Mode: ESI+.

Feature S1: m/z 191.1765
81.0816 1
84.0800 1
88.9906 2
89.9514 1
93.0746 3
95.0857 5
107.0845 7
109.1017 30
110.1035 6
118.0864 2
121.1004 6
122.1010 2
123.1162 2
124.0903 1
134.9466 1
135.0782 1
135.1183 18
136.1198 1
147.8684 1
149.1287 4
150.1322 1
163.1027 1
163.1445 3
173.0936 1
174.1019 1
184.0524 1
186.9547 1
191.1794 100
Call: Low-mass fragments fit 118.0864 C5H12NO2+. RT = 19.5 min

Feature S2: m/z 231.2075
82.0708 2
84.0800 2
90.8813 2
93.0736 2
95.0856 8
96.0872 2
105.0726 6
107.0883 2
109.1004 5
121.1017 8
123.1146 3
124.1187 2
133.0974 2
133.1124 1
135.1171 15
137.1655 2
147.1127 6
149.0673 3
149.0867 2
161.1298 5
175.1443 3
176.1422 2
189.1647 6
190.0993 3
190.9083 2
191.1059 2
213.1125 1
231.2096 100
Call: Formula candidates: C12H27N2O2+ (score 0.10, explains 50%). Low-mass fragments fit 84.0800 C5H10N+. RT = 19.6 min

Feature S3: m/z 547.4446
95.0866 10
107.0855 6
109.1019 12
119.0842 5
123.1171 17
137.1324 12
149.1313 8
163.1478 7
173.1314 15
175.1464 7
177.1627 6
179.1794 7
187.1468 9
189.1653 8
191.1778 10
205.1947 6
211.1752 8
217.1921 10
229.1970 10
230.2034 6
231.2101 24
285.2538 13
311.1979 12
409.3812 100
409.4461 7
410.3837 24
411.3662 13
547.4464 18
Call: Formula candidates: C33H59N2O4+ (score 0.22, explains 96%). Low-mass fragments fit 109.1019 C8H13+, 95.0866 C7H11+. RT = 19.6 min

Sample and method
Source given for the study: eudicotyledons
MS platform: Maxis II q-TOF
Preparation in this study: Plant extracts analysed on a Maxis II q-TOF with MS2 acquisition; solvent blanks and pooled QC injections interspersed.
Title: Various plant parts
MassIVE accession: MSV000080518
